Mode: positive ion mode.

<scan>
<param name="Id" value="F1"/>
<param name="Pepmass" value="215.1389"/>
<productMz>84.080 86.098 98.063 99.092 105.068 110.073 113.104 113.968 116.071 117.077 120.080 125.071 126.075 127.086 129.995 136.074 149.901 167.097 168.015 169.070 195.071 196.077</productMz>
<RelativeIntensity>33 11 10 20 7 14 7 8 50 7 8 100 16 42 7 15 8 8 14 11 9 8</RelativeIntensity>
<assignment>"" "" "" "C5H11N2+ loss of C5H8O3" "" "" "" "" "C5H10NO2+ loss of C5H9NO" "" "C8H10N+ loss of C2H9NO3" "C6H9N2O+ loss of C4H10O2" "" "C6H11N2O+ loss of C4H8O2" "" "" "" "" "" "" "" ""</assignment>
</scan>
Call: Likely formula C10H18N2O3 ([M+H]+, ion C10H19N2O3+). (p = 0.79). Observed at 1.0 min.

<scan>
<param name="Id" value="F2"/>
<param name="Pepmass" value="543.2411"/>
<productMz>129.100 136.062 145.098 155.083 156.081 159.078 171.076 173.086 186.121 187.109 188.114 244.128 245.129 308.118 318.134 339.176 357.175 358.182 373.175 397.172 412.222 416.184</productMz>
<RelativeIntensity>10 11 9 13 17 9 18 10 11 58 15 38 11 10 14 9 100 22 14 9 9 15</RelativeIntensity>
<assignment>"" "C5H6N5+" "C6H13N2O2+" "" "C11H10N+" "" "C7H11N2O3+" "" "" "" "" "" "" "" "C17H20NO5+" "" "" "C12H28N3O9+ loss of C10H7N3O" "C20H25N2O5+ loss of C2H10N4O5" "C17H25N4O7+ loss of C5H10N2O3" "" ""</assignment>
</scan>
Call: Likely formula C22H34N6O10 ([M+H]+, ion C22H35N6O10+). A better scan would help confirm this. (p = 0.88). Observed at 1.0 min.

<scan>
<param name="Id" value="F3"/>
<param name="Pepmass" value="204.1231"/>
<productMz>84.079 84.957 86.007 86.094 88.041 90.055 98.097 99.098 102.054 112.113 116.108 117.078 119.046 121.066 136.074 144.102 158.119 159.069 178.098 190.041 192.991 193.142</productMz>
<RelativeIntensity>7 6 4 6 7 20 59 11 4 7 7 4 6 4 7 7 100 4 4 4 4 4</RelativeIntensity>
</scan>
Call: Composition C9H18NO4+; not identified further. A better scan would help confirm this. Observed at 1.0 min.

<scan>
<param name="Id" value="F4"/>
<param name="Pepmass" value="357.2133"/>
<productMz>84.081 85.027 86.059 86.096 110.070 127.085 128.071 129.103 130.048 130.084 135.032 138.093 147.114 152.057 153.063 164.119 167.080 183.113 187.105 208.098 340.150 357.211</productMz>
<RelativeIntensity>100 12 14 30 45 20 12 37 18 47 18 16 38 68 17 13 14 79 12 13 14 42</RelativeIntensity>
<assignment>"C5H10N+" "C4H5O2+" "" "C5H12N+" "" "" "C6H10NO2+" "" "" "" "C7H5NO2+•" "" "" "C7H8N2O2+•" "" "C11H16O+•" "C8H11N2O2+ loss of C8H18N2O3" "C9H15N2O2+ loss of C7H14N2O3" "" "C14H12N2+•" "" "precursor"</assignment>
</scan>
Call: Best ion formula, uncertain: C16H29N4O5+. A better scan would help confirm this. (p = 0.75). Observed at 1.0 min.

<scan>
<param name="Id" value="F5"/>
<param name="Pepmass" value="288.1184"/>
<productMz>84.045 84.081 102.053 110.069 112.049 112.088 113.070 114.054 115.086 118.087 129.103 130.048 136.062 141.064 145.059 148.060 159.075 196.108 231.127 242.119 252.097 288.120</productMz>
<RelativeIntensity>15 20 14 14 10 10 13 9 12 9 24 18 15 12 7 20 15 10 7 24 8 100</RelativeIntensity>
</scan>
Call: Composition C11H18N3O6+; not identified further. A better scan would help confirm this. Observed at 0.9 min.

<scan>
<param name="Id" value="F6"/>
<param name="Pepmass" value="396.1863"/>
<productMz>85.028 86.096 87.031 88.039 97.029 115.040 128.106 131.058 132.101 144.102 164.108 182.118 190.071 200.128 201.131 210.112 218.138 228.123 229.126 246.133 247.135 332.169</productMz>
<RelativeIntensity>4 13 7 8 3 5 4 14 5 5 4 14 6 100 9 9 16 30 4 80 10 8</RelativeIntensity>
<assignment>"" "C5H12N+" "" "C3H6NO2+" "" "C5H7O3+" "C7H14NO+" "" "C6H14NO2+" "C7H14NO2+" "C10H14NO+" "C10H16NO2+" "C7H12NO5+" "C10H18NO3+ loss of C6H12O7" "" "C11H16NO3+ loss of C5H14O7" "C10H20NO4+ loss of C6H10O6" "C11H18NO4+ loss of C5H12O6" "" "C11H20NO5+ loss of C5H10O5" "" "C15H26NO7+ loss of CH2O2 + H2O"</assignment>
</scan>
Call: Likely formula C16H29NO10 ([M+H]+, ion C16H30NO10+). (p = 0.81). Observed at 0.9 min.

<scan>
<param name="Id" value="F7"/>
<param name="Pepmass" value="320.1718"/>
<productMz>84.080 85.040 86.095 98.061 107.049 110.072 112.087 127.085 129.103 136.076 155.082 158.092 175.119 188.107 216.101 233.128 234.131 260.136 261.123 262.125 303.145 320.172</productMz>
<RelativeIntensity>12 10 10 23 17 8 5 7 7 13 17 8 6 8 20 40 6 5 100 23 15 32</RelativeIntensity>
<assignment>"C5H10N+" "C3H5N2O+" "" "C5H8NO+" "C7H7O+" "" "C5H10N3+" "" "" "C8H10NO+ loss of C7H12N4O2" "C7H11N2O2+ loss of C8H11N3O" "C6H12N3O2+ loss of C9H10N2O" "C6H15N4O2+ loss of C9H7NO" "C12H14NO+ loss of C3H8N4O2" "C13H14NO2+ loss of C2H8N4O" "C13H17N2O2+ loss of C2H5N3O" "" "" "C14H17N2O3+ loss of CH5N3" "" "C15H19N4O3+ loss of NH3" "precursor"</assignment>
</scan>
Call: [M+H]+ of C15H21N5O3; a weak lead is N=C(N)NCCCC1NC(=O)C(Cc2ccc(O)cc2)NC1=O or something close to it. (p = 0.64). Observed at 1.0 min.
Chance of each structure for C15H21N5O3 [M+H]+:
  N=C(N)NCCCC1NC(=O)C(Cc2ccc(O)cc2)NC1=O: 0.64
  other: 0.36

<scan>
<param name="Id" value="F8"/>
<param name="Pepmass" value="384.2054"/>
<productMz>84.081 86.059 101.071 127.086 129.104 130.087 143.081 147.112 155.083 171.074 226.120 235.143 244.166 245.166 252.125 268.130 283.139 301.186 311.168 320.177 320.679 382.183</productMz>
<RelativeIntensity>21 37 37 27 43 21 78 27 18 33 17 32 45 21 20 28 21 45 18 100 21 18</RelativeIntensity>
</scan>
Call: Small ions: 147.112 C6H15N2O2+, 143.081 C6H11N2O2+, 130.087 C6H12NO2+, 101.071 C4H9N2O+, 86.059 C4H8NO+, 84.081 C5H10N+. No confident formula. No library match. Observed at 1.0 min.

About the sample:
Organism or sample type: Cutibacterium acnes
Mass spectrometer: maXis
Material: bacterial culture
Strain: Propionibacterium acnes HL078PA1
Extract: methanol
Time: 72 h anaerobic incubation
Medium: fecal culture medium with bile salts
Method: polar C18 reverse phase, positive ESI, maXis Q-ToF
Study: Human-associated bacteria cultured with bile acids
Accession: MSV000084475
